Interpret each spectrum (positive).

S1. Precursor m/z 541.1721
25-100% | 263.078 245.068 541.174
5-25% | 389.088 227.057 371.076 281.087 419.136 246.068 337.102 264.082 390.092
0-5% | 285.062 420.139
Candidate ion formulas, none certain: C23H29N2O13+ 0.12; C27H30N2O8P+ 0.11. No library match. Observed at 212 s.

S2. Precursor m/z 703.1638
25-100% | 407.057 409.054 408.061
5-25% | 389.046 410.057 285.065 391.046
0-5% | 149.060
Candidate ion formulas, none certain: C28H35N2O17S+ 0.10. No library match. Observed at 369 s.

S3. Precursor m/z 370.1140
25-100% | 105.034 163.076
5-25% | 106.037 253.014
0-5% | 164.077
Formula: undetermined. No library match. Observed at 405 s.

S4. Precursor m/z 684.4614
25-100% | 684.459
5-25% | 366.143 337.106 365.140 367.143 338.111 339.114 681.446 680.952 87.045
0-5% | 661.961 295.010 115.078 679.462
Small ions: 87.045 C4H7O2+. Candidate ion formulas, none certain: C37H67NO8P+ 0.24. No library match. Observed at 553 s.

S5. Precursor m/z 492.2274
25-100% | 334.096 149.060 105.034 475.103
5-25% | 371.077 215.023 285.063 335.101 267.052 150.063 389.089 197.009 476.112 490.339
Candidate ion formulas, none certain: C26H35KN3O4+ 0.69. Top candidate: [M+K]+ of C26H35N3O4. Under C26H35KN3O4+: peaks explained: 334.096 C17H17KN3O2+, 285.063 C13H14KN2O3+, 267.052 C13H12KN2O2+, 149.060 C9H9O2+, 105.034 C7H5O+. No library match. Observed at 376 s.

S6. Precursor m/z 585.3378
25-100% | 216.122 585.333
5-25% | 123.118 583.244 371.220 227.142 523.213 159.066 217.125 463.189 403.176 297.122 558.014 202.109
Small ions: 123.118 C9H15+. Formula: undetermined. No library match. Observed at 318 s.

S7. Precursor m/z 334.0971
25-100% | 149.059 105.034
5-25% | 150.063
Formula: undetermined. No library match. Observed at 72 s.

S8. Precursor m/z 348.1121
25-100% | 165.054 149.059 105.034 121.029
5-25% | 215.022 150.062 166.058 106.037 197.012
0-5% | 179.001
Formula: undetermined. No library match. Observed at 314 s.

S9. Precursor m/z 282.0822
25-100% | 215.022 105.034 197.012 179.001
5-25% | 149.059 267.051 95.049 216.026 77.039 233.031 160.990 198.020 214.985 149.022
Reads as metal adduct ion. Estimated probability 0.51. Observed at 225 s.

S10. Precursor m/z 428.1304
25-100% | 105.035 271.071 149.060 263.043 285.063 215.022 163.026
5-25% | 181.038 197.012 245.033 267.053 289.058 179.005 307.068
Candidate ion formulas, none certain: C17H22N3O10+ 0.31. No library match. Observed at 373 s.

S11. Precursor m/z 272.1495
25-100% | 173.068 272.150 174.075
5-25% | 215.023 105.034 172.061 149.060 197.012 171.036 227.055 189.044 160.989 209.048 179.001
[M+H]+ of C14H17N5O; best candidate, uncertain: 1,N6-4-Oxo-(2E)-nonenal-adenine, CCCCCC(=O)Cc1cnc2c3[nH]cnc3ncn12. This scan alone may not settle the call. Estimated probability 0.70. Observed at 215 s.
Ranked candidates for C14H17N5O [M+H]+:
1,N6-4-Oxo-(2E)-nonenal-adenine, CCCCCC(=O)Cc1cnc2c3[nH]cnc3ncn12 0.70
none of these 0.30
Assigned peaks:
105.034: C7H5O+
172.061: C8H6N5+
272.150: C14H18N5O+ (precursor)

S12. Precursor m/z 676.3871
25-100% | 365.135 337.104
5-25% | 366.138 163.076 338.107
Candidate ion formulas, none certain: C40H54NO8+ 0.10. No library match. Observed at 260 s.

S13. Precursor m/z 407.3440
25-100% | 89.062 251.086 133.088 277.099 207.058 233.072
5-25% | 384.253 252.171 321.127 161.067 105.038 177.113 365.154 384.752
Formula: undetermined. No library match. Observed at 444 s.

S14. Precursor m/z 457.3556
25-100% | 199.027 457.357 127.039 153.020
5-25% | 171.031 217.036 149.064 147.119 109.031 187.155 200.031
Best ion formula, uncertain: C24H50NaO6+. Another ion of the same compound would help confirm this. Much of the strong signal is not assigned to this ion. Observed at 496 s.

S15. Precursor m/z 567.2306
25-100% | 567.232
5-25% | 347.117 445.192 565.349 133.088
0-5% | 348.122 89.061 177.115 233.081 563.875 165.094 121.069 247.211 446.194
Small ions: 89.061 C4H9O2+. Possible markers: 89.061 (polyethylene glycol unit). Formula: undetermined. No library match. Observed at 426 s.

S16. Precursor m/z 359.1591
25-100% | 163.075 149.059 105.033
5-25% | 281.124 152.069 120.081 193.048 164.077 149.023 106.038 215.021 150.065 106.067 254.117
Candidate ion formulas, none certain: C19H23N2O5+ 0.49. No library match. Observed at 303 s.

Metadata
Organism: Homo sapiens
Acquired on: maXis
Preparation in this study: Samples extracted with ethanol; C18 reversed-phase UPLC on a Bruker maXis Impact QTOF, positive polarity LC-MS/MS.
Clinical group: healthy late preterm infant
Method: C18 RP-UPLC maXis Impact positive mode
Material: feces
Tags: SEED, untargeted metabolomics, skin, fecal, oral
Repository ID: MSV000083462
